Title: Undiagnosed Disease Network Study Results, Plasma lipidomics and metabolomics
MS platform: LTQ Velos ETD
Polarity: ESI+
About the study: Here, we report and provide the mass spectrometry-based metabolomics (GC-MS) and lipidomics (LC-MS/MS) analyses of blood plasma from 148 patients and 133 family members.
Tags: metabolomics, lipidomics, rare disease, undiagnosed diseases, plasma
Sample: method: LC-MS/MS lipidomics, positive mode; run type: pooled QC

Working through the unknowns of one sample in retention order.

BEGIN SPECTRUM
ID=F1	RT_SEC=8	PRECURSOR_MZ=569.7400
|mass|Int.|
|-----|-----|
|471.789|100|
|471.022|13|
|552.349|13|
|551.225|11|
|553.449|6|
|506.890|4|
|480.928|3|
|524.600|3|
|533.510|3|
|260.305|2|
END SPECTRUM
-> Reads as inorganic or metal-containing ion. This scan alone may not settle the call. (p = 0.78)

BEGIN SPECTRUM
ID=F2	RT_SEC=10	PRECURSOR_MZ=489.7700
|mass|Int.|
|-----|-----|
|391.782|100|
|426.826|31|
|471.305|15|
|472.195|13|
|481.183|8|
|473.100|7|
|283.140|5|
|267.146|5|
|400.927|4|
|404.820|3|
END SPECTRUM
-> Reads as inorganic or metal-containing ion. This scan alone may not settle the call. (p = 0.78)

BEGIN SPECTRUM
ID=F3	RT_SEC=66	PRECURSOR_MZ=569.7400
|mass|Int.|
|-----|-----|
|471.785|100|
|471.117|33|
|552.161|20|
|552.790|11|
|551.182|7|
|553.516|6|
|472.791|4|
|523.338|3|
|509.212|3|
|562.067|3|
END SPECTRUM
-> Reads as inorganic or metal-containing ion. This scan alone may not settle the call. (p = 0.78)

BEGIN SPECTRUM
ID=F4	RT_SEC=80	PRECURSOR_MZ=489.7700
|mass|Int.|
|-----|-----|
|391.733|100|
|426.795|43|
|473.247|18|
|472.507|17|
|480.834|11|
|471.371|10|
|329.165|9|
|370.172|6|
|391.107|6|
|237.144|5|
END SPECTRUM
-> Reads as inorganic or metal-containing ion. This scan alone may not settle the call. (p = 0.78)

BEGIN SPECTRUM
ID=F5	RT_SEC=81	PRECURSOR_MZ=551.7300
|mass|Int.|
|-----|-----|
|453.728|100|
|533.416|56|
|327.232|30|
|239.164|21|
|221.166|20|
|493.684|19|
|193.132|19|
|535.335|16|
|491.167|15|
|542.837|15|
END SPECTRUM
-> Reads as inorganic or metal-containing ion. This scan alone may not settle the call. (p = 0.78)

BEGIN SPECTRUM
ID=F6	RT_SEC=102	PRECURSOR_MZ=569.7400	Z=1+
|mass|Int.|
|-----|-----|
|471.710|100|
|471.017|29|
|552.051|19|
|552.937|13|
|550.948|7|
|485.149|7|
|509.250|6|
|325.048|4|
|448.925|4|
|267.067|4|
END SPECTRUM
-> Reads as inorganic or metal-containing ion. This scan alone may not settle the call. (p = 0.78)

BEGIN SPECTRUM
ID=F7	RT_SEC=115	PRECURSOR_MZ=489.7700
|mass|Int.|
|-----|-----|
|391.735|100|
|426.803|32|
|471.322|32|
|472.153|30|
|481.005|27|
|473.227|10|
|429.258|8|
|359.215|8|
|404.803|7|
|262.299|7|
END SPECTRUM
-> Reads as inorganic or metal-containing ion. This scan alone may not settle the call. (p = 0.78)

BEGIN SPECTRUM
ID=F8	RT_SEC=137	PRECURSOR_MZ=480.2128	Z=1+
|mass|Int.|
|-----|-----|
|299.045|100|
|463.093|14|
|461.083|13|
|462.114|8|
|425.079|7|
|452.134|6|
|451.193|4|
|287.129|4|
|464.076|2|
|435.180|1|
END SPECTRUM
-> The ion is C26H30N3O6+. This scan alone may not settle the call.

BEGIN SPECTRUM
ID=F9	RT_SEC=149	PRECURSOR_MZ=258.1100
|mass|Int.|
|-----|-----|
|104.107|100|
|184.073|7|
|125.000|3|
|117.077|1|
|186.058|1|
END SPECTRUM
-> Small ions: 104.107 C5H14NO+. Often a marker: 104.107 (choline); isomers are possible. Ranked ion formulas (unconfirmed): C8H21NO6P+ (score 0.17, explains 87%). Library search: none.

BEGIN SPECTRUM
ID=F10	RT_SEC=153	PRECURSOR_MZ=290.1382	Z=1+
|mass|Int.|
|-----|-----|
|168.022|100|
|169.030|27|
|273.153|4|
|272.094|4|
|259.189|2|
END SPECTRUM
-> The ion is C16H20NO4+. This scan alone may not settle the call. Much of the strong signal is not assigned to this ion.

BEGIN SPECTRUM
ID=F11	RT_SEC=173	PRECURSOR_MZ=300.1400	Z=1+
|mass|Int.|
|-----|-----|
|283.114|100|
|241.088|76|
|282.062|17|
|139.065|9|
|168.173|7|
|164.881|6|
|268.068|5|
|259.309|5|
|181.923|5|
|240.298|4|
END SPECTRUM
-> Ion formula probably C10H18N7O4+. (p = 0.66).
Peak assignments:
  283.114 C10H15N6O4+ (NH3 lost)

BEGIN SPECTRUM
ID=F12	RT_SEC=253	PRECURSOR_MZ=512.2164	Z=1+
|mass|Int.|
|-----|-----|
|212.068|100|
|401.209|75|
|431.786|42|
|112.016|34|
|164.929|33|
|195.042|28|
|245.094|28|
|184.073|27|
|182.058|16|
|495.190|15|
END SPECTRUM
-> Neutral losses: NH3 to 495.190. No confident formula. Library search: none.

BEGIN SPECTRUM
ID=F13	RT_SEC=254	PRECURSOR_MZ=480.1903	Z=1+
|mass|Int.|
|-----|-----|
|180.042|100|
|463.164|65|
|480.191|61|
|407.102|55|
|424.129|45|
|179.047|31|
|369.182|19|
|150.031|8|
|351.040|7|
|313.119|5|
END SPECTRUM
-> Neutral losses: NH3 to 463.164, C4H8 to 424.129. Ranked ion formulas (unconfirmed): C29H26N3O4+ (score 0.87, explains 93%). Under C29H26N3O4+: peaks explained: 463.164 C29H23N2O4+, 424.129 C25H18N3O4+, 407.102 C25H15N2O4+. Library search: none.

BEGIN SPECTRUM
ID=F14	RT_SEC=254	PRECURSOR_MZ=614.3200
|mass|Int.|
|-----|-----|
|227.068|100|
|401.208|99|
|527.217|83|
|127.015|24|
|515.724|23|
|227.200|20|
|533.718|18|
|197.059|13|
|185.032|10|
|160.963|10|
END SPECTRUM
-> Ranked ion formulas (unconfirmed): C27H54NO10P2+ (score 0.26, explains 65%); C32H50NNaO7P+ (score 0.23, explains 65%); C34H49NO7P+ (score 0.09, explains 65%). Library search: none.

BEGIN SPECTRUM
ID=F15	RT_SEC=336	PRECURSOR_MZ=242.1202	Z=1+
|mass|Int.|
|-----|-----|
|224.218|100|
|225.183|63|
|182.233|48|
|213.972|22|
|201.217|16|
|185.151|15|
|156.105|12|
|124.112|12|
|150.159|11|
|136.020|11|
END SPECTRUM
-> Ion formula probably C12H20NO2S+. This scan alone may not settle the call. Much of the strong signal is not assigned to this ion.

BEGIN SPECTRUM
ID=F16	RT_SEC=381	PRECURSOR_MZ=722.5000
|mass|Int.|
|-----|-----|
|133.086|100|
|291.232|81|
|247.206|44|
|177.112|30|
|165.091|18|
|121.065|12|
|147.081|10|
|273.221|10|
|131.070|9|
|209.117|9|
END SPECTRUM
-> Tentatively CCCCCCCCCc1ccc(OCCOCCOCCOCCOCCOCCOCCOCCOCCOCCOCCO)cc1 or a related isomer (C37H68O12, [M+NH4]+). Likely class: Phenol ethers. (p = 0.53).
Possible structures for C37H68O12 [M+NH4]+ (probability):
  0.39 CCCCCCCCCc1ccc(OCCOCCOCCOCCOCCOCCOCCOCCOCCOCCOCCO)cc1
  0.05 CCCCCCC(C)(C)c1ccc(OCCOCCOCCOCCOCCOCCOCCOCCOCCOCCOCCO)cc1
  0.05 CCC(C)CCC(CC)c1ccc(OCCOCCOCCOCCOCCOCCOCCOCCOCCOCCOCCO)cc1
  0.04 CCCCCC(C)(CC)c1ccc(OCCOCCOCCOCCOCCOCCOCCOCCOCCOCCOCCO)cc1
  0.47 something else
Peak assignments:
  291.232 C19H31O2+
  273.221 C19H29O+
  247.206 C17H27O+
  209.117 C12H17O3+
  177.112 C8H17O4+
  165.091 C10H13O2+
  147.081 C10H11O+
  133.086 C6H13O3+
  131.070 C6H11O3+
  121.065 C8H9O+

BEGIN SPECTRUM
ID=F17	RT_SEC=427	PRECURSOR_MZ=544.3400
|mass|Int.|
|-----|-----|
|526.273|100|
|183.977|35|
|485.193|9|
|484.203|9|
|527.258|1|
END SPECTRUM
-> The ion is C28H51NO7P+. This scan alone may not settle the call. Much of the strong signal is not assigned to this ion.

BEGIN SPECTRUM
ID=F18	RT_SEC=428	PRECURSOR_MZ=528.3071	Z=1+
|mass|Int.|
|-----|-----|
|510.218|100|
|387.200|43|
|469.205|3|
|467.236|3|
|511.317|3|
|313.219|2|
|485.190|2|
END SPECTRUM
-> Ion formula probably C27H47NO7P+. This scan alone may not settle the call. Much of the strong signal is not assigned to this ion.

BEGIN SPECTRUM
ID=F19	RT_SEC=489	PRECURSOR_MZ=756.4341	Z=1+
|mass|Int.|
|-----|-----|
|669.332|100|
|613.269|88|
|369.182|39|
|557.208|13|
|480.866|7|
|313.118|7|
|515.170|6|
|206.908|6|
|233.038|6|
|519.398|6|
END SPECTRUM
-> Ranked ion formulas (unconfirmed): C48H58N3O5+ (score 0.09, explains 67%). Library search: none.

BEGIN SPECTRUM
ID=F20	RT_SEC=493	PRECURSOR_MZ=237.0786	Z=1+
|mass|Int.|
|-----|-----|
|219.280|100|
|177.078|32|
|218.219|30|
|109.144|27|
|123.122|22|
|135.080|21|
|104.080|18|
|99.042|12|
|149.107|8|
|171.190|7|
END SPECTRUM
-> Small ions: 149.107 C9H13N2+, 135.080 C9H11O+. No confident formula. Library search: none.

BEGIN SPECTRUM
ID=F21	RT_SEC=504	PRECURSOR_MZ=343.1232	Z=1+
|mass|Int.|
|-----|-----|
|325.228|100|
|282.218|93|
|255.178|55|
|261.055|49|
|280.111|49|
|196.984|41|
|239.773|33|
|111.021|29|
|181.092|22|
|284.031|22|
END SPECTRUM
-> No confident formula. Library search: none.

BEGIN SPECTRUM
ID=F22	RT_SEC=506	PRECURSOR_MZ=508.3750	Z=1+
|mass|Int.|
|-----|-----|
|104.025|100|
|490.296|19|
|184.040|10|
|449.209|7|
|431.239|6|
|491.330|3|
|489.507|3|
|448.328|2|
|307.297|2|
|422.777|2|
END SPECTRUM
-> Ion formula probably C26H55NO6P+. This scan alone may not settle the call. (p = 0.73)

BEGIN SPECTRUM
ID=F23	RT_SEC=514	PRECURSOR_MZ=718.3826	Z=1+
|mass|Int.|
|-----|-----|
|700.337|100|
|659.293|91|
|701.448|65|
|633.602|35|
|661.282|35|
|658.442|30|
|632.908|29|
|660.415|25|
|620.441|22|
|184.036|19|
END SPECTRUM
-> Ion formula probably C35H62NO10P2+. This ion alone may not settle the call. Much of the strong signal is not assigned to this ion.

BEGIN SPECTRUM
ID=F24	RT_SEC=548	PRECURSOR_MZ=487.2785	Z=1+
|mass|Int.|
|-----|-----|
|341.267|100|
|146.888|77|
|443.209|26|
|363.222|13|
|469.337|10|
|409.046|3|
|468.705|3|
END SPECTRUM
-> Ion formula probably C23H45NaO7P+. This scan alone may not settle the call.

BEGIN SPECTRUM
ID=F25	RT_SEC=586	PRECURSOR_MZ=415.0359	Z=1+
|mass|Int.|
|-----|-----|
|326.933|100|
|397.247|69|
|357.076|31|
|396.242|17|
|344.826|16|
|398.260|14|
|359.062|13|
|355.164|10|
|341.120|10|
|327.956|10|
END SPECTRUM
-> Reads as inorganic or metal-containing ion. This scan alone may not settle the call. (p = 0.70)

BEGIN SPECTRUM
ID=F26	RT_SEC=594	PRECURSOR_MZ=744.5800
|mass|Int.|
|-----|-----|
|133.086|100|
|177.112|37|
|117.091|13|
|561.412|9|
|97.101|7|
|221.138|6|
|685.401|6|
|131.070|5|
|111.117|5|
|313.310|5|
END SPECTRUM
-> Tentatively CCCCCCCCCCCCCCCCOCCOCCOCCOCCOCCOCCOCCOCCOCCOCCOCCO or a related isomer (C38H78O12, [M+NH4]+). (p = 0.62).
Possible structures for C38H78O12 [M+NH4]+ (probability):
  0.62 CCCCCCCCCCCCCCCCOCCOCCOCCOCCOCCOCCOCCOCCOCCOCCOCCO
  0.38 something else
Peak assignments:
  313.310 C20H41O2+
  221.138 C10H21O5+
  177.112 C8H17O4+
  133.086 C6H13O3+
  131.070 C6H11O3+
  117.091 C6H13O2+
  111.117 C8H15+
  97.101 C7H13+

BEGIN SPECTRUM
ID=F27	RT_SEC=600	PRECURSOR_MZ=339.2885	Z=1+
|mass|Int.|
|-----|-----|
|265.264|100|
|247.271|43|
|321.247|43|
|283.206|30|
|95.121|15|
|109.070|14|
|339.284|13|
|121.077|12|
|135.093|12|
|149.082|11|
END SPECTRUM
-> The ion is C21H39O3+. This scan alone may not settle the call. Much of the strong signal is not assigned to this ion.

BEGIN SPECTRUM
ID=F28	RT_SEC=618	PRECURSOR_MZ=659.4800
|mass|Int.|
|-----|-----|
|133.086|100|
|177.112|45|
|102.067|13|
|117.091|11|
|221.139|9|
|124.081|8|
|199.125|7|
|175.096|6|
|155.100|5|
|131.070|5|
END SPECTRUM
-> Small ions: 133.086 C6H13O3+, 117.091 C6H13O2+. Often a marker: 133.086 (polyethylene glycol unit); isomers are possible. No confident formula. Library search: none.

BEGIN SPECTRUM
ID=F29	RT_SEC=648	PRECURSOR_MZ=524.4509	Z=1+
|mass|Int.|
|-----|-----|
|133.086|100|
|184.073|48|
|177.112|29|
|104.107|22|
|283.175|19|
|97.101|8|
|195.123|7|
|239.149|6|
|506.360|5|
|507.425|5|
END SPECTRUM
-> Small ions: 133.086 C6H13O3+, 104.107 C5H14NO+, 97.101 C7H13+. Often a marker: 133.086 (polyethylene glycol unit), 104.107 (choline); isomers are possible. Ranked ion formulas (unconfirmed): C32H59N3NaO+ (score 0.36, explains 69%). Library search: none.

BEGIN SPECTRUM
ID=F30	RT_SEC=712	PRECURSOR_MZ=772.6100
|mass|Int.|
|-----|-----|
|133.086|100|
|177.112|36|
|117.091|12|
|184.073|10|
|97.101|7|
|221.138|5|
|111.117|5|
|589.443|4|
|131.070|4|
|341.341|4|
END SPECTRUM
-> Tentatively CCCCCCCCCCCCCCCCCCOCCOCCOCCOCCOCCOCCOCCOCCOCCOCCOCCO or a related isomer (C40H82O12, [M+NH4]+). (p = 0.59).
Possible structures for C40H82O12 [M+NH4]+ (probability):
  0.59 CCCCCCCCCCCCCCCCCCOCCOCCOCCOCCOCCOCCOCCOCCOCCOCCOCCO
  0.41 something else
Peak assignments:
  221.138 C10H21O5+
  177.112 C8H17O4+
  133.086 C6H13O3+
  131.070 C6H11O3+
  117.091 C6H13O2+
  111.117 C8H15+
  97.101 C7H13+

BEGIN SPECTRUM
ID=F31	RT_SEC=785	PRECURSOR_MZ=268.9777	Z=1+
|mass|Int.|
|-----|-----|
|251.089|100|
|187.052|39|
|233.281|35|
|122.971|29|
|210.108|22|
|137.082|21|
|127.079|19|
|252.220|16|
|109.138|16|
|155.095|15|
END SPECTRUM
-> Reads as inorganic or metal-containing ion. This scan alone may not settle the call. (p = 0.78)

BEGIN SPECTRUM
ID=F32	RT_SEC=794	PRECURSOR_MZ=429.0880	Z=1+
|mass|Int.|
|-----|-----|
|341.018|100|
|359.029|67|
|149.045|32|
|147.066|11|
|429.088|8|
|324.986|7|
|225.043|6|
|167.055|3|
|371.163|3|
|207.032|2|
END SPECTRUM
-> Reads as siloxane background ion. (p = 0.95)

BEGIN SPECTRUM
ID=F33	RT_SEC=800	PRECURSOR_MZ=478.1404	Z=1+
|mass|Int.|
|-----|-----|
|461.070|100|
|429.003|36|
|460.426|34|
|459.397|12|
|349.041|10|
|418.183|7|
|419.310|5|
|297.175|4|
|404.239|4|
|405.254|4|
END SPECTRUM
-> Reads as siloxane background ion. This scan alone may not settle the call. (p = 0.93)

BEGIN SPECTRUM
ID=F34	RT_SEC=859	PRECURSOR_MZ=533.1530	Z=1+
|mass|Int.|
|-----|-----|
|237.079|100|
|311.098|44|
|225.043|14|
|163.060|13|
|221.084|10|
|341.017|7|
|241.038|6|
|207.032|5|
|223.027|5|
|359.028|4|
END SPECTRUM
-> Ranked ion formulas (unconfirmed): C20H29N4O11S+ (score 0.29, explains 100%). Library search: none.
